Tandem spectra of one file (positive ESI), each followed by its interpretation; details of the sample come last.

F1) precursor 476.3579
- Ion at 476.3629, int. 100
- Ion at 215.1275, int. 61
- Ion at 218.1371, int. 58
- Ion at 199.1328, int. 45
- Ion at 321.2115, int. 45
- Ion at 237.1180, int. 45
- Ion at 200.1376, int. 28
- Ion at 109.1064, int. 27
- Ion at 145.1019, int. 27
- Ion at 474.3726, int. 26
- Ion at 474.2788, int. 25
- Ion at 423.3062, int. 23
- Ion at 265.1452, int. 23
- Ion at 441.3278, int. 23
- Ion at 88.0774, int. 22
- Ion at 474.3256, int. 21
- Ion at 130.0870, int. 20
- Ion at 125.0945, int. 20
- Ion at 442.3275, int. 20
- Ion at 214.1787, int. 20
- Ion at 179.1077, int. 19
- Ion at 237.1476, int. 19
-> Low-mass fragments fit 145.1019 C11H13+, 130.0870 C6H12NO2+. RT = 364 s

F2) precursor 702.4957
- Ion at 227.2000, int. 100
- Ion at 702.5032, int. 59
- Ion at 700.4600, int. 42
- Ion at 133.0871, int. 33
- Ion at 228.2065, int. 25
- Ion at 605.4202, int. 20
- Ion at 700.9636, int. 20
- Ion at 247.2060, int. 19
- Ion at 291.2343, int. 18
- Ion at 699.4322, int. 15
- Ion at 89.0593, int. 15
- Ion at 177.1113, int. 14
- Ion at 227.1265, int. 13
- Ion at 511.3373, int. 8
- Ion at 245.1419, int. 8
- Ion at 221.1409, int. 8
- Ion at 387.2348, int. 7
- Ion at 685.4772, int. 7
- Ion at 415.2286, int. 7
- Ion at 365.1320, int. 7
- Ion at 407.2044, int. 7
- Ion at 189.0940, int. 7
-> Low-mass fragments fit 89.0593 C4H9O2+. RT = 392 s

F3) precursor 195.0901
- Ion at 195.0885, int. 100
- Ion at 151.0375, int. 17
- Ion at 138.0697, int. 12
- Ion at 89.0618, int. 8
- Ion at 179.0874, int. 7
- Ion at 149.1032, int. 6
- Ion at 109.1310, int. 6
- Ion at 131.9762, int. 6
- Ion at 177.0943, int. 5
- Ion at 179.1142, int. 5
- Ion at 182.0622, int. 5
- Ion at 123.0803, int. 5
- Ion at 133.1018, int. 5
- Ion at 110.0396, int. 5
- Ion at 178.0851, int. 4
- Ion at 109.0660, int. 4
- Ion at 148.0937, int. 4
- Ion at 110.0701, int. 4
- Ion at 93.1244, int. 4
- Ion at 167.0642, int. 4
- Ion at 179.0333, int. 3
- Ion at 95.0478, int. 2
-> Unknown. RT = 136 s

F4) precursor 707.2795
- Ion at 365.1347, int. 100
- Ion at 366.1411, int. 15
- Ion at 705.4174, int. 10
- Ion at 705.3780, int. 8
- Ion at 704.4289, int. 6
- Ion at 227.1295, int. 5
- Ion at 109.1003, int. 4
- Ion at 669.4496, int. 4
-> Likely Di(propylene glycol) dibenzoate, CC(COCC(C)OC(=O)c1ccccc1)OC(=O)c1ccccc1 or a close isomer (C20H22O5, [2M+Na]+). Likely class: Benzene and substituted derivatives. Another ion of the same compound would help confirm this. RT = 370 s.
Assigned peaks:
  109.1003: C8H13+

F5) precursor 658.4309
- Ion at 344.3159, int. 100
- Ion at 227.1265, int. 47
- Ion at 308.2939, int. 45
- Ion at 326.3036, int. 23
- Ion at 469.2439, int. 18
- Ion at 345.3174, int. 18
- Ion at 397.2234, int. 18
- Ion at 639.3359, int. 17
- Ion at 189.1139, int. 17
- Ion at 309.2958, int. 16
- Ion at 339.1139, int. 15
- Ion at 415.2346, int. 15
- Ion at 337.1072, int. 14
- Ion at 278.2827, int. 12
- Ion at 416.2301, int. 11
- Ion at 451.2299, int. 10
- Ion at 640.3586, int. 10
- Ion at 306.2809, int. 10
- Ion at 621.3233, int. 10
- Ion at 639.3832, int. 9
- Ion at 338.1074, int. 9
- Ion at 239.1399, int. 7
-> Formula candidates: C38H60NO8+ (score 0.22, explains 80%). RT = 339 s

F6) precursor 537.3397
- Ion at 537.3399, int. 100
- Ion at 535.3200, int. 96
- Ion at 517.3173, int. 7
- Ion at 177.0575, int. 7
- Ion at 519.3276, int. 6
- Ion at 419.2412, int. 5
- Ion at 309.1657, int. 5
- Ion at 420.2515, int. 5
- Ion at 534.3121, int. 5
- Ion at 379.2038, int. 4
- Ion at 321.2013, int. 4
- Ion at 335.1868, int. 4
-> Best ion formula, uncertain: C28H50NaO8+. RT = 268 s

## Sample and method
Organism listed for the study: Homo sapiens
Acquired on: maXis
Preparation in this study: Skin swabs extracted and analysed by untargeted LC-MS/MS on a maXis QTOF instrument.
Project: Skin psoriasis molecular cartography study - full data - Subject 1-22
